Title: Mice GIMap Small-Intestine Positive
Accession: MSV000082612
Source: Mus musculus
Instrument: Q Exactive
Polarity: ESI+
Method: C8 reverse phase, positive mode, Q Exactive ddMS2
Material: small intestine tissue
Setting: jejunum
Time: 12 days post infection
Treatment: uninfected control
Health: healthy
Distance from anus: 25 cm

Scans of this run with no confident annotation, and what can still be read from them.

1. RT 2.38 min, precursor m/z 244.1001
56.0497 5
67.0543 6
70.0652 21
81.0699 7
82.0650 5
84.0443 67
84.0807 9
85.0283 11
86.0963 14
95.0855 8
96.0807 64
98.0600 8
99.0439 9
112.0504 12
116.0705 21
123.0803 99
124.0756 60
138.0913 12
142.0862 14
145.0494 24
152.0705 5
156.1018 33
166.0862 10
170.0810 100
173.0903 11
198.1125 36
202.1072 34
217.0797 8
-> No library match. Formula candidates: C11H18NO3S+ (83% of fragment height). Top candidate: [M+H]+ of C11H17NO3S. Under C11H18NO3S+: fragments: 198.1125 C10H16NO3+, 170.0810 C8H12NO3+, 166.0862 C9H12NO2+, 156.1018 C8H14NO2+, 152.0705 C8H10NO2+, 142.0862 C7H12NO2+, 138.0913 C8H12NO+, 124.0756 C7H10NO+, 123.0803 C8H11O+, 116.0705 C5H10NO2+, 99.0439 C5H7O2+, 98.0600 C5H8NO+, 96.0807 C6H10N+, 95.0855 C7H11+, 86.0963 C5H12N+, 85.0283 C4H5O2+, 84.0807 C5H10N+, 84.0443 C4H6NO+, 82.0650 C5H8N+, 81.0699 C6H9+, 70.0652 C4H8N+, 67.0543 C5H7+, 56.0497 C3H6N+.

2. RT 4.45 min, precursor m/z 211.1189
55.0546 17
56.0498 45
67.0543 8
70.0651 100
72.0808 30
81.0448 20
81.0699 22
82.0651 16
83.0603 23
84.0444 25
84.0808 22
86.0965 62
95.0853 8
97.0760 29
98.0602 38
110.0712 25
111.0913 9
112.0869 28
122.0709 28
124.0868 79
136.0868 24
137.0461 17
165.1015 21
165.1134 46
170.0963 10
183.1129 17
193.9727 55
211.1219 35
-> Tentative composition C9H15N4O2+. (p = 0.51).
Fragment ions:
  165.1134 = C8H13N4+ (CH2O2 lost)
  137.0461 = C5H5N4O+ (C4H10O lost)
  136.0868 = C7H10N3+ (C2H5NO2 lost)
  124.0868 = C6H10N3+ (C3H5NO2 lost)
  122.0709 = C6H8N3+ (C3H7NO2 lost)
  112.0869 = C5H10N3+ (C4H5NO2 lost)
  111.0913 = C6H11N2+ (C3H4N2O2 lost)
  110.0712 = C5H8N3+ (C4H7NO2 lost)
  98.0602 = C5H8NO+ (C4H7N3O lost)
  97.0760 = C5H9N2+ (C4H6N2O2 lost)
  95.0853 = C7H11+ (C2H4N4O2 lost)
  86.0965 = C5H12N+ (C4H3N3O2 lost)
  84.0808 = C5H10N+ (C4H5N3O2 lost)
  84.0444 = C4H6NO+ (C5H9N3O lost)
  83.0603 = C4H7N2+ (C5H8N2O2 lost)
  82.0651 = C5H8N+ (C4H7N3O2 lost)
  81.0699 = C6H9+ (C3H6N4O2 lost)
  81.0448 = C4H5N2+ (C5H10N2O2 lost)
  72.0808 = C4H10N+ (C5H5N3O2 lost)
  70.0651 = C4H8N+ (C5H7N3O2 lost)
  67.0543 = C5H7+ (C4H8N4O2 lost)
  56.0498 = C3H6N+ (C6H9N3O2 lost)
  55.0546 = C4H7+ (C5H8N4O2 lost)

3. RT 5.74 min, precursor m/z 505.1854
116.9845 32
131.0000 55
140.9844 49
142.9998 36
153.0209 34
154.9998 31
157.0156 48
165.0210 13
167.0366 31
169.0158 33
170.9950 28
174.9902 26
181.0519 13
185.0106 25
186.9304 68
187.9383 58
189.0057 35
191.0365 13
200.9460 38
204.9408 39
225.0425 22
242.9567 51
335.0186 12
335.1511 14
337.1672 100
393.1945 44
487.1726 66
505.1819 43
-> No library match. No formula scored well.

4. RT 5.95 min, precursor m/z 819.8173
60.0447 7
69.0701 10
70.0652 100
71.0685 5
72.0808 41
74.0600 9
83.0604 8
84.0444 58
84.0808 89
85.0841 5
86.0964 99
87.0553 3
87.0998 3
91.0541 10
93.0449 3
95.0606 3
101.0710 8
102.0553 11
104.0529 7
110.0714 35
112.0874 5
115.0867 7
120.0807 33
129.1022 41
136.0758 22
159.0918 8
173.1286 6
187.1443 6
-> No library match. No formula scored well. Low-mass fragments fit 173.1286 C8H17N2O2+, 159.0918 C10H11N2+, 136.0758 C8H10NO+, 129.1022 C6H13N2O+, 120.0807 C8H10N+, 115.0867 C5H11N2O+, 110.0714 C5H8N3+, 102.0553 C4H8NO2+, 101.0710 C4H9N2O+, 91.0541 C7H7+, 86.0964 C5H12N+, 84.0808 C5H10N+, 84.0444 C4H6NO+, 83.0604 C4H7N2+, 74.0600 C3H8NO+, 72.0808 C4H10N+, 70.0652 C4H8N+, 69.0701 C5H9+, 60.0447 C2H6NO+.

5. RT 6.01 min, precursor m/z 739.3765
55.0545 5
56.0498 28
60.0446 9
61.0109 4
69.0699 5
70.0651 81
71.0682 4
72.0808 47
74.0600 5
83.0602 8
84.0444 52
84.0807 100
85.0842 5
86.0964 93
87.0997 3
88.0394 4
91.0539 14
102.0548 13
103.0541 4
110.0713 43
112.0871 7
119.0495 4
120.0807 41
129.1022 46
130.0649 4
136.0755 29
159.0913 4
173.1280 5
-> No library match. No formula scored well. Low-mass fragments fit 173.1280 C8H17N2O2+, 136.0755 C8H10NO+, 129.1022 C6H13N2O+, 120.0807 C8H10N+, 112.0871 C5H10N3+, 110.0713 C5H8N3+, 102.0548 C4H8NO2+, 91.0539 C7H7+, 86.0964 C5H12N+, 84.0807 C5H10N+, 84.0444 C4H6NO+, 83.0602 C4H7N2+, 74.0600 C3H8NO+, 72.0808 C4H10N+, 70.0651 C4H8N+, 69.0699 C5H9+, 60.0446 C2H6NO+, 56.0498 C3H6N+, 55.0545 C4H7+.

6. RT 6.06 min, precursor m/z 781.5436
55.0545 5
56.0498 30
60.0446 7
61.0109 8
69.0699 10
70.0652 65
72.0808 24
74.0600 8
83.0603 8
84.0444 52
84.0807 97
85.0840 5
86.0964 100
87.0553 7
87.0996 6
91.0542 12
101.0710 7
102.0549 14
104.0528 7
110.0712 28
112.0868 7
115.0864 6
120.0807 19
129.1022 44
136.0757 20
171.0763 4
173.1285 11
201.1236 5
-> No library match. No formula scored well. Low-mass fragments fit 173.1285 C8H17N2O2+, 136.0757 C8H10NO+, 129.1022 C6H13N2O+, 120.0807 C8H10N+, 115.0864 C5H11N2O+, 112.0868 C5H10N3+, 110.0712 C5H8N3+, 102.0549 C4H8NO2+, 101.0710 C4H9N2O+, 91.0542 C7H7+, 87.0553 C3H7N2O+, 86.0964 C5H12N+, 84.0807 C5H10N+, 84.0444 C4H6NO+, 83.0603 C4H7N2+, 74.0600 C3H8NO+, 72.0808 C4H10N+, 70.0652 C4H8N+, 69.0699 C5H9+, 60.0446 C2H6NO+, 56.0498 C3H6N+.

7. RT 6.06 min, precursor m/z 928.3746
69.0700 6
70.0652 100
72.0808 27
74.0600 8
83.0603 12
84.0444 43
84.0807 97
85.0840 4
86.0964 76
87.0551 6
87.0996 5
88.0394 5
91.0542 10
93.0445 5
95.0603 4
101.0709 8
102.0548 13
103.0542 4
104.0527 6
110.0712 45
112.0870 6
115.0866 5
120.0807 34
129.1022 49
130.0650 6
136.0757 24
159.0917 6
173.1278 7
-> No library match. No formula scored well. Low-mass fragments fit 159.0917 C10H11N2+, 136.0757 C8H10NO+, 130.0650 C9H8N+, 129.1022 C6H13N2O+, 120.0807 C8H10N+, 112.0870 C5H10N3+, 110.0712 C5H8N3+, 102.0548 C4H8NO2+, 101.0709 C4H9N2O+, 93.0445 C5H5N2+, 91.0542 C7H7+, 87.0551 C3H7N2O+, 86.0964 C5H12N+, 84.0807 C5H10N+, 84.0444 C4H6NO+, 83.0603 C4H7N2+, 74.0600 C3H8NO+, 72.0808 C4H10N+, 70.0652 C4H8N+, 69.0700 C5H9+.

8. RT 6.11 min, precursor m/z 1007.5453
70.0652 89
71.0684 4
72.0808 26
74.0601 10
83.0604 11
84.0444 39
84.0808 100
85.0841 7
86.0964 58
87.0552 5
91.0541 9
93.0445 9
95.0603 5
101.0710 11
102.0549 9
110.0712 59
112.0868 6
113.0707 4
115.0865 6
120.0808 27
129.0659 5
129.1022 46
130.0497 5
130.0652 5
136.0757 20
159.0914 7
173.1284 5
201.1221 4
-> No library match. No formula scored well. Low-mass fragments fit 173.1284 C8H17N2O2+, 159.0914 C10H11N2+, 136.0757 C8H10NO+, 129.1022 C6H13N2O+, 120.0808 C8H10N+, 115.0865 C5H11N2O+, 112.0868 C5H10N3+, 110.0712 C5H8N3+, 102.0549 C4H8NO2+, 101.0710 C4H9N2O+, 95.0603 C5H7N2+, 93.0445 C5H5N2+, 91.0541 C7H7+, 86.0964 C5H12N+, 84.0808 C5H10N+, 84.0444 C4H6NO+, 83.0604 C4H7N2+, 74.0601 C3H8NO+, 72.0808 C4H10N+, 70.0652 C4H8N+.

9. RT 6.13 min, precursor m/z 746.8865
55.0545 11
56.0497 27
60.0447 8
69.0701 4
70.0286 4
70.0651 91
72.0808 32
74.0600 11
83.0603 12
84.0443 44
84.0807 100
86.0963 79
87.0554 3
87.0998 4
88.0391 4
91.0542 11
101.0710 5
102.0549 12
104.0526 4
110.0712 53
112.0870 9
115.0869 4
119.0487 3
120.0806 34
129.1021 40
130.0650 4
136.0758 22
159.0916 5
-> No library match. No formula scored well. Low-mass fragments fit 159.0916 C10H11N2+, 136.0758 C8H10NO+, 129.1021 C6H13N2O+, 120.0806 C8H10N+, 112.0870 C5H10N3+, 110.0712 C5H8N3+, 102.0549 C4H8NO2+, 91.0542 C7H7+, 86.0963 C5H12N+, 84.0807 C5H10N+, 84.0443 C4H6NO+, 83.0603 C4H7N2+, 74.0600 C3H8NO+, 72.0808 C4H10N+, 70.0651 C4H8N+, 60.0447 C2H6NO+, 56.0497 C3H6N+, 55.0545 C4H7+.

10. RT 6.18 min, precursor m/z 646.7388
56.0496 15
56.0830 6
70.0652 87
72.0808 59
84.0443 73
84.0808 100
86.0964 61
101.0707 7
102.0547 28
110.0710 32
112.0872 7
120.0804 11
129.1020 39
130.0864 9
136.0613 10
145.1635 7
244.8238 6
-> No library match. No formula scored well. Low-mass fragments fit 136.0613 C5H6N5+, 130.0864 C6H12NO2+, 129.1020 C6H13N2O+, 120.0804 C8H10N+, 112.0872 C5H10N3+, 110.0710 C5H8N3+, 102.0547 C4H8NO2+, 101.0707 C4H9N2O+, 86.0964 C5H12N+, 84.0808 C5H10N+, 84.0443 C4H6NO+, 72.0808 C4H10N+, 70.0652 C4H8N+, 56.0496 C3H6N+.

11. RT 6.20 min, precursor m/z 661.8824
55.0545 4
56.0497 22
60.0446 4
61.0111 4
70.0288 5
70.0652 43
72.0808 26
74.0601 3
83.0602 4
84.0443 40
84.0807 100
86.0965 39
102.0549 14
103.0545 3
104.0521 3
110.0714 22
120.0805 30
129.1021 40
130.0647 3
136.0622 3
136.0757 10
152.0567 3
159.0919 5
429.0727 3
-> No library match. No formula scored well. Low-mass fragments fit 136.0757 C8H10NO+, 129.1021 C6H13N2O+, 120.0805 C8H10N+, 110.0714 C5H8N3+, 102.0549 C4H8NO2+, 86.0965 C5H12N+, 84.0807 C5H10N+, 84.0443 C4H6NO+, 72.0808 C4H10N+, 70.0652 C4H8N+, 56.0497 C3H6N+.

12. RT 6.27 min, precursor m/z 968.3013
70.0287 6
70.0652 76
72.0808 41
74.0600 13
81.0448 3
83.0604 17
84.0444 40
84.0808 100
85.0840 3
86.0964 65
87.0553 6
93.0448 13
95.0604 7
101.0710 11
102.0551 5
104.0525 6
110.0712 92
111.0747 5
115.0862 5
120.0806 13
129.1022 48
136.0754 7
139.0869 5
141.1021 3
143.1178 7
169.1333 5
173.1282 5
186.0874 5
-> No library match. No formula scored well. Low-mass fragments fit 143.1178 C7H15N2O+, 136.0754 C8H10NO+, 129.1022 C6H13N2O+, 120.0806 C8H10N+, 110.0712 C5H8N3+, 101.0710 C4H9N2O+, 95.0604 C5H7N2+, 93.0448 C5H5N2+, 87.0553 C3H7N2O+, 86.0964 C5H12N+, 84.0808 C5H10N+, 84.0444 C4H6NO+, 83.0604 C4H7N2+, 74.0600 C3H8NO+, 72.0808 C4H10N+, 70.0652 C4H8N+, 70.0287 C3H4NO+.

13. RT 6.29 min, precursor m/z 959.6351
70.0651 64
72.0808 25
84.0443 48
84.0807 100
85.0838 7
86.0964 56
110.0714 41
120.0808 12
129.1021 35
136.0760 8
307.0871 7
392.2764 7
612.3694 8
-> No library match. No formula scored well. Low-mass fragments fit 136.0760 C8H10NO+, 129.1021 C6H13N2O+, 120.0808 C8H10N+, 110.0714 C5H8N3+, 86.0964 C5H12N+, 84.0807 C5H10N+, 84.0443 C4H6NO+, 72.0808 C4H10N+, 70.0651 C4H8N+.

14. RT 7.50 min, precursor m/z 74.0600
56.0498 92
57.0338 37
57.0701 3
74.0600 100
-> [M+H]+ of C3H7NO; best candidate, uncertain: Aminoacetone, CC(=O)CN. (p = 0.52).
Fragment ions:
  74.0600 = precursor
  57.0338 = C3H5O+ (NH3 lost)
  56.0498 = C3H6N+ (H2O lost)
Structure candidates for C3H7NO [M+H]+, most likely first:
  Aminoacetone, CC(=O)CN, p=0.52
  not listed, p=0.48
